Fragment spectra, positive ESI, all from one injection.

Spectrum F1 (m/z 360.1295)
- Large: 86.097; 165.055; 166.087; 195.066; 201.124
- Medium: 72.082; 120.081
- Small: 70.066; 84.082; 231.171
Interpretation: Ion formula probably C15H22NO9+. Estimated probability 0.59. Eluted at 10.4 min.
Annotated peaks: 70.066 C4H8N+ | 72.082 C4H10N+ | 84.082 C5H10N+ | 86.097 C5H12N+ | 120.081 C8H10N+ | 165.055 C9H9O3+ | 166.087 C9H12NO2+ | 195.066 C10H11O4+

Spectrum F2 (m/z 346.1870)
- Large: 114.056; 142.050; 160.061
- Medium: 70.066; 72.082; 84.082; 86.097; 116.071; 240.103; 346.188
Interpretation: Small ions: 142.050 C6H8NO3+, 116.071 C5H10NO2+, 114.056 C5H8NO2+, 86.097 C5H12N+, 84.082 C5H10N+, 72.082 C4H10N+, 70.066 C4H8N+. Possible markers: 86.097 (leucine or isoleucine immonium), 84.082 (lysine or pipecolate immonium), 70.066 (proline immonium). No confident formula. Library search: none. Eluted at 10.4 min.

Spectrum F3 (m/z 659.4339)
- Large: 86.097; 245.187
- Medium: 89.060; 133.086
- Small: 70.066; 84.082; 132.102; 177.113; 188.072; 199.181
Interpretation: Small ions: 89.060 C4H9O2+, 86.097 C5H12N+. Possible markers: 89.060 (polyethylene glycol unit), 86.097 (leucine or isoleucine immonium). No confident formula. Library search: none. Eluted at 10.4 min.

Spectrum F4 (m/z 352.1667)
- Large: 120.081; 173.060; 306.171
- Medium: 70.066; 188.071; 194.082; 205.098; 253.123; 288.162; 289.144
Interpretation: Small ions: 120.081 C8H10N+, 70.066 C4H8N+. Possible markers: 120.081 (phenylalanine immonium), 70.066 (proline immonium). No confident formula. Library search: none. Eluted at 10.4 min.

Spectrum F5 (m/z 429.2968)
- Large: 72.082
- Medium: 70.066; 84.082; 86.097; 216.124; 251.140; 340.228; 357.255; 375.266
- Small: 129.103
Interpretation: Ion C22H41N2O6+, likely [M+H]+ of C22H40N2O6; structure open. Estimated probability 0.81. Eluted at 10.3 min.
Annotated peaks: 70.066 C4H8N+ | 72.082 C4H10N+ | 84.082 C5H10N+ | 86.097 C5H12N+ | 129.103 C6H13N2O+ | 216.124 C10H18NO4+ | 340.228 C22H30NO2+ (H11NO4 lost) | 357.255 C22H33N2O2+ (H8O4 lost) | 375.266 C22H35N2O3+ (3 H2O lost)

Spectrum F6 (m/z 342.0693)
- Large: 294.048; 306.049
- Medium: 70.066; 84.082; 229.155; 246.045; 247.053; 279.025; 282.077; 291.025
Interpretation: Mass differences fit 2 H2O to 306.049. Small ions: 84.082 C5H10N+, 70.066 C4H8N+. Possible markers: 70.066 (proline immonium). No confident formula. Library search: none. Eluted at 10.4 min.

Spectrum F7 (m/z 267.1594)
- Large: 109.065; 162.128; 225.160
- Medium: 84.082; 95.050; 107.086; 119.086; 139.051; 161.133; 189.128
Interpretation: Small ions: 162.128 C11H16N+, 161.133 C12H17+, 119.086 C9H11+, 109.065 C7H9O+, 107.086 C8H11+, 95.050 C6H7O+, 84.082 C5H10N+. Possible markers: 84.082 (lysine or pipecolate immonium). No confident formula. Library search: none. Eluted at 10.4 min.

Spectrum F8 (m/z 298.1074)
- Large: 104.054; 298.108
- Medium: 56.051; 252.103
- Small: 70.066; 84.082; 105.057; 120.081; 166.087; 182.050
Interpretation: Mass differences fit CH2O2 to 252.103. Candidate ion formulas, none certain: C9H20N3O6S+ (score 0.66, explains 90%). The first would be C9H19N3O6S as [M+H]+. Assuming C9H20N3O6S+: peaks explained: 252.103 C8H18N3O4S+, 120.081 C8H10N+, 104.054 C4H10NS+, 84.082 C5H10N+, 70.066 C4H8N+, 56.051 C3H6N+. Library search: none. Eluted at 10.4 min.

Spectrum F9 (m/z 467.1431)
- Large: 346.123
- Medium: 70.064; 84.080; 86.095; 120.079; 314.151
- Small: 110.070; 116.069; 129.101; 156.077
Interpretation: Ion formula probably C20H27N4O5S2+. Estimated probability 0.60. Eluted at 10.3 min.
Annotated peaks: 156.077 C6H10N3O2+ | 314.151 C17H20N3O3+ | 346.123 C17H20N3O3S+

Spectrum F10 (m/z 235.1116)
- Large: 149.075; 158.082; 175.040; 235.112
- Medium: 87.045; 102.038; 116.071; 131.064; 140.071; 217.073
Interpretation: Ion formula probably C9H19N2O3S+. This spectrum alone may not be enough to confirm it. Estimated probability 0.81. Eluted at 10.4 min.
Annotated peaks: 87.045 C4H7O2+ | 102.038 C4H8NS+ | 116.071 C5H10NO2+ | 131.064 C5H11N2S+ | 140.071 C7H10NO2+ (C2H9NOS lost) | 149.075 C5H13N2OS+ (C4H6O2 lost) | 158.082 C7H12NO3+ (C2H7NS lost) | 235.112 C9H19N2O3S+ precursor

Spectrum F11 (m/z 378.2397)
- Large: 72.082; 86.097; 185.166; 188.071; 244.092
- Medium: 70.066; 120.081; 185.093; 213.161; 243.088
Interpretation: Ion C20H32N3O4+, likely [M+H]+ of C20H31N3O4; structure open. This scan alone may not settle the call. Estimated probability 0.87. Eluted at 10.4 min.
Annotated peaks: 70.066 C4H8N+ | 72.082 C4H10N+ | 86.097 C5H12N+ | 120.081 C8H10N+ | 185.093 C8H13N2O3+ | 185.166 C10H21N2O+ | 188.071 C11H10NO2+ | 213.161 C11H21N2O2+

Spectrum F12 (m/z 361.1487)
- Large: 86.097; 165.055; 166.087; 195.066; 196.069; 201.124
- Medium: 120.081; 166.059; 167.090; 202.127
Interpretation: Ion C19H22NO6+, likely [M+H]+ of C19H21NO6; structure open. The selected precursor is its M+1 isotope peak. Estimated probability 0.75. Eluted at 10.4 min.

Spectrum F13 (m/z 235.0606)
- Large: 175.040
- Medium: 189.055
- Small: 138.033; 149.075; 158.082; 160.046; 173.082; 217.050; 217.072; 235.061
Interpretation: Ion C12H11O5+, likely [M+H]+ of C12H10O5; structure open. Estimated probability 0.74. Eluted at 10.4 min.
Annotated peaks: 175.040 C10H7O3+ (C2H4O2 lost) | 189.055 C11H9O3+ (CH2O2 lost) | 217.050 C12H9O4+ (H2O lost) | 235.061 C12H11O5+ precursor

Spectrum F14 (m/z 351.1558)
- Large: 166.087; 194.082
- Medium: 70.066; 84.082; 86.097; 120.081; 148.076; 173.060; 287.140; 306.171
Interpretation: Ion C17H23N2O6+, likely [M+H]+ of C17H22N2O6; structure open. Estimated probability 0.76. Eluted at 10.4 min.
Annotated peaks: 70.066 C4H8N+ | 84.082 C5H10N+ | 86.097 C5H12N+ | 120.081 C8H10N+ | 148.076 C9H10NO+ | 166.087 C9H12NO2+ | 173.060 C11H9O2+ | 194.082 C10H12NO3+ | 287.140 C16H19N2O3+ (CH2O2 + H2O lost)

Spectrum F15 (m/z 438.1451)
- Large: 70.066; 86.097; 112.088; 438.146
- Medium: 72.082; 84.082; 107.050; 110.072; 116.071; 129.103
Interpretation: Small ions: 129.103 C6H13N2O+, 116.071 C5H10NO2+, 112.088 C5H10N3+, 110.072 C5H8N3+, 107.050 C7H7O+, 86.097 C5H12N+, 84.082 C5H10N+, 72.082 C4H10N+, 70.066 C4H8N+. Possible markers: 110.072 (histidine immonium), 84.082 (lysine or pipecolate immonium), 70.066 (proline immonium). Candidate ion formulas, none certain: C26H20N3O4+ (score 0.46, explains 94%); C18H24N5O6S+ (score 0.31, explains 97%); C21H21ClN7O2+ (score 0.14, explains 97%). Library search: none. Eluted at 10.3 min.

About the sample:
Species: Mus musculus
Acquired on: Q-Exactive
Study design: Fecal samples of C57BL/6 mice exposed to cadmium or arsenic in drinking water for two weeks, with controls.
Strain: C57BL/6
Material: feces
Time: 2 weeks exposure
Method: nanoLC Q-Exactive positive DDA
Medium: drinking water
Study: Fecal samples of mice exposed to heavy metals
